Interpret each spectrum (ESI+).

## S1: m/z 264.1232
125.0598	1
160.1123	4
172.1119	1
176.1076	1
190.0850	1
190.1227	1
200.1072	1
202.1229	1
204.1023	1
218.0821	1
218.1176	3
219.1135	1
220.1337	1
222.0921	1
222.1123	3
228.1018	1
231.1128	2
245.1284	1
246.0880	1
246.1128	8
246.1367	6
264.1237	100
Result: C14H18NO4+; most likely C14H17NO4 as [M+H]+. No structure assigned. Observed at 2.0 min.
Annotated peaks: 125.0598: C7H9O2+ | 160.1123: C11H14N+ | 172.1119: C12H14N+ | 176.1076: C11H14NO+ | 190.1227: C12H16NO+ | 200.1072: C13H14NO+ | 202.1229: C13H16NO+ | 204.1023: C12H14NO2+ | 218.0821: C12H12NO3+ | 218.1176: C13H16NO2+ | 220.1337: C13H18NO2+ | 222.1123: C12H16NO3+ | 228.1018: C14H14NO2+ | 246.0880: C14H14O4+• | 246.1128: C14H16NO3+ | 264.1237: C14H18NO4+ (precursor)

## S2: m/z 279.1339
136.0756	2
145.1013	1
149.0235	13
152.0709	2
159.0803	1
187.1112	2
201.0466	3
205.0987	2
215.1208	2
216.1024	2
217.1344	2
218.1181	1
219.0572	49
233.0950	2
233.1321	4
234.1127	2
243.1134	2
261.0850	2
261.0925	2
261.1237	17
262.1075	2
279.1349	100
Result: The ion is C14H19N2O4+. This scan alone may not settle the call. Observed at 2.1 min.

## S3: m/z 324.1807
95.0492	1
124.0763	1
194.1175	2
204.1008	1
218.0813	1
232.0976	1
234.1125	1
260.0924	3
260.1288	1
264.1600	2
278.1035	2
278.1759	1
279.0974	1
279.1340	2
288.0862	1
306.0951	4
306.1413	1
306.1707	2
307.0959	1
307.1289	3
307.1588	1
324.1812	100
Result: Tentative composition C17H26NO5+. This scan alone may not settle the call. Observed at 2.1 min.

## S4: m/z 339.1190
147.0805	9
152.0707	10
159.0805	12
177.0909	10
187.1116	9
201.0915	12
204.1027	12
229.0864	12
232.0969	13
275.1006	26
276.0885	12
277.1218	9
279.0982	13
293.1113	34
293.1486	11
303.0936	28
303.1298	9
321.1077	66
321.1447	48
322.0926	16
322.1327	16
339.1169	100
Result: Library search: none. No formula scored well. Mass differences fit NH3 to 322.0926, H2O to 321.1077, C2H4O2 to 279.0982. Small ions: 152.0707 C8H10NO2+. Observed at 2.1 min.

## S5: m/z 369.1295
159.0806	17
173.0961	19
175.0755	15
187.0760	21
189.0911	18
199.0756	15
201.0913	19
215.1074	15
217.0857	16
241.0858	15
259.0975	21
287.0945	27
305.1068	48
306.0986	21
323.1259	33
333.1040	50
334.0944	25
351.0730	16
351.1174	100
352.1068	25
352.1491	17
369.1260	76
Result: The ion is C16H21N2O8+. This scan alone may not settle the call. Observed at 2.1 min.

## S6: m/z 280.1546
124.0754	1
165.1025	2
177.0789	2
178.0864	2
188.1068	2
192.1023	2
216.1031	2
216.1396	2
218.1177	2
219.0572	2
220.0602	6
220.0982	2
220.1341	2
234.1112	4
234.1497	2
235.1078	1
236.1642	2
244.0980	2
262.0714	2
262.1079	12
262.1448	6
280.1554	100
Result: The ion is C15H22NO4+. Observed at 2.1 min.

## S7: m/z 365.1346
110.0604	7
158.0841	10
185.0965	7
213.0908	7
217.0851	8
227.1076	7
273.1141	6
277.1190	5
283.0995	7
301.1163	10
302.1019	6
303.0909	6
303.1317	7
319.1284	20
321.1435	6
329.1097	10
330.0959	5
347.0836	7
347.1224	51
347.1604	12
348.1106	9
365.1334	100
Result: Tentative composition C17H21N2O7+. Observed at 2.2 min.

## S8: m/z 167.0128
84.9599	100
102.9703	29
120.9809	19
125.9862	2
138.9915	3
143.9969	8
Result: Reads as inorganic or metal-containing ion. Observed at 2.2 min.

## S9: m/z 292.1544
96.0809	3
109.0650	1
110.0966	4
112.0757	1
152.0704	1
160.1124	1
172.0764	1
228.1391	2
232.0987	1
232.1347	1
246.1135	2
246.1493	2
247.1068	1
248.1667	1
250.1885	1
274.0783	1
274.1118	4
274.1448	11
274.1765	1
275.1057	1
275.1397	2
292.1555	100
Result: C16H22NO4+; most likely C16H21NO4 as [M+H]+. No structure assigned. Observed at 2.2 min.
Annotated peaks: 96.0809: C6H10N+ | 109.0650: C7H9O+ | 110.0966: C7H12N+ | 112.0757: C6H10NO+ | 152.0704: C8H10NO2+ | 160.1124: C11H14N+ | 172.0764: C11H10NO+ | 228.1391: C15H18NO+ | 246.1135: C14H16NO3+ | 246.1493: C15H20NO2+ | 274.1448: C16H20NO3+ | 292.1555: C16H22NO4+ (precursor)

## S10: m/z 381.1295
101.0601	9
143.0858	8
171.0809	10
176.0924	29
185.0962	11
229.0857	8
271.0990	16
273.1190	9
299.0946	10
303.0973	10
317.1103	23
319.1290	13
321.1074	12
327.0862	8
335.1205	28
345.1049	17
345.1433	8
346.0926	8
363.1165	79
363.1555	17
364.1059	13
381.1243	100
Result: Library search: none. No formula scored well. Mass differences fit H2O + NH3 to 346.0926, C2H4O2 to 321.1074. Small ions: 143.0858 C11H11+, 101.0601 C5H9O2+. Observed at 2.2 min.

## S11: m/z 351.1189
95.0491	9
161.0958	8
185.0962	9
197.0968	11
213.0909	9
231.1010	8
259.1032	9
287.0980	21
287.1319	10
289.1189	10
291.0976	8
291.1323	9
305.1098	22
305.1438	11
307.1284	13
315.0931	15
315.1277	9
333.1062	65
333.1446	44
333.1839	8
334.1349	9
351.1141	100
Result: Tentative composition C16H19N2O7+. This ion alone may not settle the call. Observed at 2.3 min.

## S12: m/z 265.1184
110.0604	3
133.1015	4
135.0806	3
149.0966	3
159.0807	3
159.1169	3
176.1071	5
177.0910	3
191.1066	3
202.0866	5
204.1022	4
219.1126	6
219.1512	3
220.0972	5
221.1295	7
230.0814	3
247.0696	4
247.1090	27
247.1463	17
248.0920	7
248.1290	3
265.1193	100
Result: The ion is C13H17N2O4+. This scan alone may not settle the call. Observed at 2.3 min.
Annotated peaks: 110.0604: C6H8NO+ | 133.1015: C10H13+ | 135.0806: C9H11O+ | 149.0966: C10H13O+ | 159.0807: C11H11O+ | 159.1169: C12H15+ | 176.1071: C11H14NO+ | 177.0910: C11H13O2+ | 191.1066: C12H15O2+ | 202.0866: C12H12NO2+ | 204.1022: C12H14NO2+ | 219.1126: C12H15N2O2+ | 220.0972: C12H14NO3+ | 221.1295: C12H17N2O2+ | 230.0814: C13H12NO3+ | 248.0920: C13H14NO4+ | 265.1193: C13H17N2O4+ (precursor)

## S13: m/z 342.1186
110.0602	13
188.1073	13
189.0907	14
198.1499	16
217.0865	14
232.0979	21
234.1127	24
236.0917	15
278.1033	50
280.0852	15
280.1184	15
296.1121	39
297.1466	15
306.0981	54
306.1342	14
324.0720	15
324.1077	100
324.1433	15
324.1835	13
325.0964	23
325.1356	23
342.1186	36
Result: C15H20NO8+; most likely C15H19NO8 as [M+H]+. No structure assigned. This scan alone may not settle the call. Observed at 2.3 min.
Annotated peaks: 110.0602: C6H8NO+ | 188.1073: C12H14NO+ | 189.0907: C12H13O2+ | 217.0865: C13H13O3+ | 232.0979: C13H14NO3+ | 234.1127: C13H16NO3+ | 236.0917: C12H14NO4+ | 278.1033: C14H16NO5+ | 280.1184: C14H18NO5+ | 306.0981: C15H16NO6+ | 324.1077: C15H18NO7+ | 342.1186: C15H20NO8+ (precursor)

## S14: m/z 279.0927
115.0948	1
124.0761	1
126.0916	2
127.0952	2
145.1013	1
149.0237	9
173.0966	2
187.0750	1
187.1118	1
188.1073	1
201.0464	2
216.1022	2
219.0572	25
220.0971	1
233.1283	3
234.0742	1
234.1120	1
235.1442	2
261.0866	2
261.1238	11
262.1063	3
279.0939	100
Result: Tentative composition C18H16OP+. Observed at 2.3 min.

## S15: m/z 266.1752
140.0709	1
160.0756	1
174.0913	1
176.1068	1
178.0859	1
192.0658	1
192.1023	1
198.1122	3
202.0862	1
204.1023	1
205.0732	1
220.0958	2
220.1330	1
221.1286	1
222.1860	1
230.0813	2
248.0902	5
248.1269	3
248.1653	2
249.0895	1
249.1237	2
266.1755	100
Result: C15H24NO3+; most likely C15H23NO3 as [M+H]+. No structure assigned. Observed at 2.4 min.

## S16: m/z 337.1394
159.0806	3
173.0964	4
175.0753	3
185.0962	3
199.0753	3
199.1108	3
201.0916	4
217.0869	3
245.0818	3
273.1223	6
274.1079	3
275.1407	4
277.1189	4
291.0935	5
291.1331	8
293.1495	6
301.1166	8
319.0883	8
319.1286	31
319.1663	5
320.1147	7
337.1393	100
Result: Tentative composition C16H21N2O6+. Observed at 2.4 min.
Annotated peaks: 159.0806: C11H11O+ | 173.0964: C12H13O+ | 175.0753: C11H11O2+ | 185.0962: C13H13O+ | 199.0753: C13H11O2+ | 201.0916: C13H13O2+ | 217.0869: C13H13O3+ | 245.0818: C14H13O4+ | 274.1079: C15H16NO4+ | 277.1189: C14H17N2O4+ | 293.1495: C15H21N2O4+ | 319.1286: C16H19N2O5+ | 337.1393: C16H21N2O6+ (precursor)

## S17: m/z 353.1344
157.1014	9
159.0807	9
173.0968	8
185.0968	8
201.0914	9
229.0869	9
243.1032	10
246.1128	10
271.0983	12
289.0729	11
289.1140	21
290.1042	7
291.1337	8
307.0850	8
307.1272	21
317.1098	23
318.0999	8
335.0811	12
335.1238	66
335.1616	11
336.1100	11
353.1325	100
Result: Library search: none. No formula scored well. Mass differences fit H2O to 335.1238. Small ions: 157.1014 C12H13+. Observed at 2.4 min.

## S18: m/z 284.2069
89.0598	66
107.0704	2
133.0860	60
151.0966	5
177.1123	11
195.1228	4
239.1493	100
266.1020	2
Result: Tentatively 3,6,9,12,15-Pentaoxaheptadecan-1-ol, CCOCCOCCOCCOCCOCCO (C12H26O6, [M+NH4]+). Class: Organooxygen compounds. Observed at 2.4 min.
Annotated peaks: 89.0598: C4H9O2+ | 133.0860: C6H13O3+ | 151.0966: C6H15O4+ | 239.1493: C10H23O6+
Candidates for C12H26O6 [M+NH4]+, with the chance of each: 3,6,9,12,15-Pentaoxaheptadecan-1-ol, CCOCCOCCOCCOCCOCCO (0.55) | other (0.45)

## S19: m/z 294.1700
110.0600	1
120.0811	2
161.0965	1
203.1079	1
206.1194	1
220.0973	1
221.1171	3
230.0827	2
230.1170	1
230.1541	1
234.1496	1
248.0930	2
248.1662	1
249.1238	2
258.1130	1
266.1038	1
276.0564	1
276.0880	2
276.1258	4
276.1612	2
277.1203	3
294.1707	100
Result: Tentative composition C16H24NO4+. Observed at 2.5 min.
Annotated peaks: 110.0600: C6H8NO+ | 120.0811: C8H10N+ | 161.0965: C11H13O+ | 220.0973: C12H14NO3+ | 221.1171: C13H17O3+ | 230.1170: C14H16NO2+ | 230.1541: C15H20NO+ | 234.1496: C14H20NO2+ | 294.1707: C16H24NO4+ (precursor)

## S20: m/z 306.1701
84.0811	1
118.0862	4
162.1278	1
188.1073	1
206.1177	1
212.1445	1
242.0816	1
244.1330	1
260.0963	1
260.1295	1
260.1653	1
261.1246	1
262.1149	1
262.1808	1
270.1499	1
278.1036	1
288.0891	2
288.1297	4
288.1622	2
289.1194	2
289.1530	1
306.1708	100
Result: C17H24NO4+; most likely C17H23NO4 as [M+H]+. No structure assigned. Observed at 2.5 min.

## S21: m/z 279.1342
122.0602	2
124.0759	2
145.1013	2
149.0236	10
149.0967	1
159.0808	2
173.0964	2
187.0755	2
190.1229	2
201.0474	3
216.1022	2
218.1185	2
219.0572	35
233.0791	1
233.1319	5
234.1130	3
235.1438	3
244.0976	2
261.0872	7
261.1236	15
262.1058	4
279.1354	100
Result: The ion is C14H19N2O4+. This scan alone may not settle the call. Observed at 2.5 min.

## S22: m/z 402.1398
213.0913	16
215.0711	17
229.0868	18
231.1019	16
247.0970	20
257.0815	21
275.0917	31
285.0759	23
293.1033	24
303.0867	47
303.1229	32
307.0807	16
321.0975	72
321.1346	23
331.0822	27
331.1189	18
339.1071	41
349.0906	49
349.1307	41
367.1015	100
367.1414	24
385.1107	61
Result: C17H24NO10+; most likely C17H20O10 as [M+NH4]+. No structure assigned. Observed at 2.5 min.
Annotated peaks: 213.0913: C14H13O2+ | 215.0711: C13H11O3+ | 229.0868: C14H13O3+ | 231.1019: C14H15O3+ | 247.0970: C14H15O4+ | 257.0815: C15H13O4+ | 275.0917: C15H15O5+ | 285.0759: C16H13O5+ | 303.0867: C16H15O6+ | 307.0807: C15H15O7+ | 321.0975: C16H17O7+ | 331.0822: C17H15O7+ | 339.1071: C16H19O8+

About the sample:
Source given for the study: environmental samples
Instrument: Q Exactive
Sample: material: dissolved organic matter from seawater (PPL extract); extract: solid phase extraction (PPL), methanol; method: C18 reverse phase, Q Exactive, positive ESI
Data set: Lab ETNP 2017 and 2018
MassIVE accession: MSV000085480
